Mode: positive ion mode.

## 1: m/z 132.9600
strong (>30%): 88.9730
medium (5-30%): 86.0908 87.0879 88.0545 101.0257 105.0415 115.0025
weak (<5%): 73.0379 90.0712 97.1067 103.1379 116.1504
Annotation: Likely inorganic or metal-containing ion. A better scan would help confirm this. (p = 0.78). tR 6.1 min.

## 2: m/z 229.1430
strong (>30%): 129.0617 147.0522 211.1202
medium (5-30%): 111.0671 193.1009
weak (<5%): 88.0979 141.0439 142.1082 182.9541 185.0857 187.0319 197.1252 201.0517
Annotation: Best ion formula, uncertain: C12H21O4+. A better scan would help confirm this. Much of the strong signal is not assigned to this ion. tR 6.1 min.

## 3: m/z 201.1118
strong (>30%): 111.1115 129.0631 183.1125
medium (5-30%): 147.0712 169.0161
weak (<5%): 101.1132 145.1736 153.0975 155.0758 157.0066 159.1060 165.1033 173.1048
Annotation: Best ion formula, uncertain: C10H17O4+. A better scan would help confirm this. Much of the strong signal is not assigned to this ion. tR 6.1 min.

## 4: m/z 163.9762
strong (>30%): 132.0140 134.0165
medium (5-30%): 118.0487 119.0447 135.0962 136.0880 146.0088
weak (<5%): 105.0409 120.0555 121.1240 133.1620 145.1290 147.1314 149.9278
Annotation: Likely inorganic or metal-containing ion. A better scan would help confirm this. (p = 0.77). tR 6.1 min.

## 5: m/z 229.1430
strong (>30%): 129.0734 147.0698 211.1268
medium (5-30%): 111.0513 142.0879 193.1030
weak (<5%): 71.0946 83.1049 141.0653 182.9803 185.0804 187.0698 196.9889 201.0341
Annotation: Best ion formula, uncertain: C12H21O4+. A better scan would help confirm this. Much of the strong signal is not assigned to this ion. tR 6.1 min.

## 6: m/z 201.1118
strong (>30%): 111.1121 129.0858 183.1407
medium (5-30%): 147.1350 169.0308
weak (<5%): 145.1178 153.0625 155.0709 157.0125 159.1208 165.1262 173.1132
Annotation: Best ion formula, uncertain: C10H17O4+. A better scan would help confirm this. Much of the strong signal is not assigned to this ion. tR 6.1 min.

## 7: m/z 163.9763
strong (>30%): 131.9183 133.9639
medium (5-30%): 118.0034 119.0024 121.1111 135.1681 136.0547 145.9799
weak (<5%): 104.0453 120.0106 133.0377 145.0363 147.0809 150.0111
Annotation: Likely inorganic or metal-containing ion. A better scan would help confirm this. (p = 0.75). tR 6.1 min.

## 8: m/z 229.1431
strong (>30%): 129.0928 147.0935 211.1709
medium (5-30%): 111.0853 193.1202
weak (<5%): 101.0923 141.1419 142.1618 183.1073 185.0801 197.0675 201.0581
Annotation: Best ion formula, uncertain: C12H21O4+. A better scan would help confirm this. Much of the strong signal is not assigned to this ion. tR 6.1 min.

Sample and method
Organism: Homo sapiens
Acquired on: LTQ Orbitrap Velos (Thermo Scientific)
Material: maternal plasma
Title: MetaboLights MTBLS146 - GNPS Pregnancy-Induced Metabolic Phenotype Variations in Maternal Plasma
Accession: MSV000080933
